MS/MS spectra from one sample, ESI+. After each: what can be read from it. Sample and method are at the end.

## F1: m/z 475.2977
363.172 100 C20H28O4P+
307.066 44
398.319 20
419.250 18
158.997 13
251.076 8
457.189 7
160.043 4
Identity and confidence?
Ion formula probably C28H44O4P+. RT = 939 s.
Ranked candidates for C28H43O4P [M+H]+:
  CC(C)(C)CC(C)(C)c1ccc(OP(=O)(O)Oc2ccc(C(C)(C)CC(C)(C)C)cc2)cc1 (0.38)
  bis(4-octylphenyl) hydrogen phosphate, CCCCCCCCc1ccc(OP(=O)(O)Oc2ccc(CCCCCCCC)cc2)cc1 (0.08)
  something else (0.54)

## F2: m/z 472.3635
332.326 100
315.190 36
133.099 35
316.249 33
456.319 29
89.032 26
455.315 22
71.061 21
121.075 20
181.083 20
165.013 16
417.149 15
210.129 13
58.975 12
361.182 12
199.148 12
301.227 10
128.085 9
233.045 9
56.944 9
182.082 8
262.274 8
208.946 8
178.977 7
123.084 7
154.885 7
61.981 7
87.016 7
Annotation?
The ion is C26H50NO6+. This scan alone may not settle the call. Some main peaks are unassigned, so the spectrum may be mixed. RT = 939 s

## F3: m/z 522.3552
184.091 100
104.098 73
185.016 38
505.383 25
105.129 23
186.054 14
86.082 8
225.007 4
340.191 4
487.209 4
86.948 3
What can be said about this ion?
The ion is C26H53NO7P+. This scan alone may not settle the call. Some main peaks are unassigned, so the spectrum may be mixed. RT = 939 s

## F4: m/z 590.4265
133.050 100 C5H9O4+
89.039 100 C7H5+
292.178 59
165.042 41 C8H7NO3+•
574.348 32
177.083 29
121.064 29 C8H9O+
71.084 22
248.140 22 C15H20O3+•
247.161 21
87.022 20
104.047 19
573.336 17
184.120 17
291.085 16
149.008 15 C4H5O6+
532.285 15
89.993 14
448.196 14
450.850 13
146.967 12
221.031 11
420.992 11
209.104 11 C11H15NO3+•
284.092 10
134.153 10
166.018 10
119.068 10
Best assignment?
The ion is C31H60NO9+. This scan alone may not settle the call. RT = 939 s

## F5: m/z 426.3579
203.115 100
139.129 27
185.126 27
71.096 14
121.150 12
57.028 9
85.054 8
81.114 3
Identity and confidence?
The ion is C25H48NO4+. This scan alone may not settle the call. RT = 938 s

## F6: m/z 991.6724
184.065 100
185.039 25
497.346 12
496.344 10
185.997 9
498.369 6 C28H53NO4P+
86.087 3
497.768 3
What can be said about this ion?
A weak lead: LPC 16:0, C24H50NO7P, [2M+H]+. Another ion of the same compound would help confirm this. RT = 938 s

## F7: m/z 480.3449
104.106 100 C5H14NO+
223.044 46
299.066 34
355.090 17
184.082 13
420.299 12
148.985 9
297.080 8
462.330 8
86.060 8 C4H8NO+
225.096 7
283.120 7
281.083 6
421.276 5
371.034 5
339.198 5
358.816 5
102.090 4
56.955 4
87.032 4
88.984 4
133.033 4
444.194 4
337.242 4
373.202 3
59.989 3
284.965 3
What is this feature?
A weak lead: LPC O-16:1, C24H50NO6P, [M+H]+. RT = 940 s

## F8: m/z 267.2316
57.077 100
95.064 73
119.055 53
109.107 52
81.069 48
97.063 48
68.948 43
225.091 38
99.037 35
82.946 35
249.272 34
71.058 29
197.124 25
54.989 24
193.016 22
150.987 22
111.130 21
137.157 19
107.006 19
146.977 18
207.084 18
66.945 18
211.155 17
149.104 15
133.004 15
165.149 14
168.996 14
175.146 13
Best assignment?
Ion formula probably C17H31O2+. Some main peaks are unassigned, so the spectrum may be mixed. RT = 940 s

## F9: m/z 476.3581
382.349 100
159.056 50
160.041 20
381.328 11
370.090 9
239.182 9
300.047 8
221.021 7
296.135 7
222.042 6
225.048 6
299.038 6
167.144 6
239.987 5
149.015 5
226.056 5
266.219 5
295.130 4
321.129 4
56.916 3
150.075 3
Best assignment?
Reads as siloxane background ion. This scan alone may not settle the call. RT = 940 s

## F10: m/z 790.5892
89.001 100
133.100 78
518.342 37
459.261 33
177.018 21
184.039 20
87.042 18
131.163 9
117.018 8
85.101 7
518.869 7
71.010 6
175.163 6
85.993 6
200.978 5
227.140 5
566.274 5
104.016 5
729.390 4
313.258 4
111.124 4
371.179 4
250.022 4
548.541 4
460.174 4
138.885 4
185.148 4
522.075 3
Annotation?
No confident formula. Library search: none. RT = 938 s

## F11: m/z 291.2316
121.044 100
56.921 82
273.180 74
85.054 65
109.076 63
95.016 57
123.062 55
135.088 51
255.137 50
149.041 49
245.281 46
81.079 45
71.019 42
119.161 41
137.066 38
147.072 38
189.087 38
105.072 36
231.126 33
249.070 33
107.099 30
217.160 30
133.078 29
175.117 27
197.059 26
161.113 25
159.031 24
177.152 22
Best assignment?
Ion formula probably C19H31O2+. This scan alone may not settle the call. Some main peaks are unassigned, so the spectrum may be mixed. RT = 940 s

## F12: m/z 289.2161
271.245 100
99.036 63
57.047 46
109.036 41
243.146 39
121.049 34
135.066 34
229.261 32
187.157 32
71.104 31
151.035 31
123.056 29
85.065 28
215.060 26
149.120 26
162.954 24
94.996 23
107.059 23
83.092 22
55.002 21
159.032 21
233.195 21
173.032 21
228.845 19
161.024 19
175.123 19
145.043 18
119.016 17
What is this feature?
Ion formula probably C19H29O2+. Some main peaks are unassigned, so the spectrum may be mixed. RT = 939 s

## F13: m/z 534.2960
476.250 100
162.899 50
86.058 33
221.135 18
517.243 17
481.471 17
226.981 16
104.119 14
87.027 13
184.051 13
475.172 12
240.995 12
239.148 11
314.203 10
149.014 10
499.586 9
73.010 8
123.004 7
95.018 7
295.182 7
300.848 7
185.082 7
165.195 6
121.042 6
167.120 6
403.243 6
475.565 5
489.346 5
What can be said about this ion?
The ion is C24H50KNO7P+. This scan alone may not settle the call. RT = 939 s

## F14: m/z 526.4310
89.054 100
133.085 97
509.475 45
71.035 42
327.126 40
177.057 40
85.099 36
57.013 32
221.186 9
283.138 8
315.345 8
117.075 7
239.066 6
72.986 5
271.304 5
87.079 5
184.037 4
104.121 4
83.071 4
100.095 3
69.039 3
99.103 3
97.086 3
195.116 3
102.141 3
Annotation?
The ion is C27H60NO8+. This scan alone may not settle the call. Some main peaks are unassigned, so the spectrum may be mixed. RT = 940 s

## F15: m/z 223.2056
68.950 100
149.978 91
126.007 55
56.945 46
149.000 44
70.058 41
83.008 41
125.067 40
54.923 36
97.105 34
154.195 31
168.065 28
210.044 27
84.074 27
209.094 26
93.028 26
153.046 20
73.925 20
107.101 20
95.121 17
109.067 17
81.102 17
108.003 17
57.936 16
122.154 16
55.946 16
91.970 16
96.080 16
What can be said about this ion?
Ion formula probably C15H27O+. Some main peaks are unassigned, so the spectrum may be mixed. RT = 939 s

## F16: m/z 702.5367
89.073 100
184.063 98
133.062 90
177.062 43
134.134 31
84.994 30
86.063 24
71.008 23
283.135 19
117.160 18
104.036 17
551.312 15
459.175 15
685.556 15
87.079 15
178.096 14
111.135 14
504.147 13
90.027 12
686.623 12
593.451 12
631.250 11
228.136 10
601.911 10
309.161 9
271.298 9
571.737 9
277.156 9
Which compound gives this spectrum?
Ion formula probably C35H76NO12+. This scan alone may not settle the call. Some main peaks are unassigned, so the spectrum may be mixed. RT = 938 s

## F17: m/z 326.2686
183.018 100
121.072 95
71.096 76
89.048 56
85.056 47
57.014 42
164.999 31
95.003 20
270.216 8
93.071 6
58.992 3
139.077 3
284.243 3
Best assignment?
The ion is C19H36NO3+. This scan alone may not settle the call. Some main peaks are unassigned, so the spectrum may be mixed. RT = 939 s

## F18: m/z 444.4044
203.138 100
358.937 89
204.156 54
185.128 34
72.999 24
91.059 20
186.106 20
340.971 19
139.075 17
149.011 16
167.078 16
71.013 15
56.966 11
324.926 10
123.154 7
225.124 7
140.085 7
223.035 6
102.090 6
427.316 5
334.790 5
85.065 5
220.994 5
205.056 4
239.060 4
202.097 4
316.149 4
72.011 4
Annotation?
Ion formula probably C26H54NO4+. Some main peaks are unassigned, so the spectrum may be mixed. RT = 940 s

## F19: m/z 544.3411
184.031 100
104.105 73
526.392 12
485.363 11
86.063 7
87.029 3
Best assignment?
C28H51NO7P+; most likely C28H50NO7P as [M+H]+. No structure assigned. This scan alone may not settle the call. RT = 940 s

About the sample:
Species: Homo sapiens
Acquired on: Orbitrap Eclipse
Preparation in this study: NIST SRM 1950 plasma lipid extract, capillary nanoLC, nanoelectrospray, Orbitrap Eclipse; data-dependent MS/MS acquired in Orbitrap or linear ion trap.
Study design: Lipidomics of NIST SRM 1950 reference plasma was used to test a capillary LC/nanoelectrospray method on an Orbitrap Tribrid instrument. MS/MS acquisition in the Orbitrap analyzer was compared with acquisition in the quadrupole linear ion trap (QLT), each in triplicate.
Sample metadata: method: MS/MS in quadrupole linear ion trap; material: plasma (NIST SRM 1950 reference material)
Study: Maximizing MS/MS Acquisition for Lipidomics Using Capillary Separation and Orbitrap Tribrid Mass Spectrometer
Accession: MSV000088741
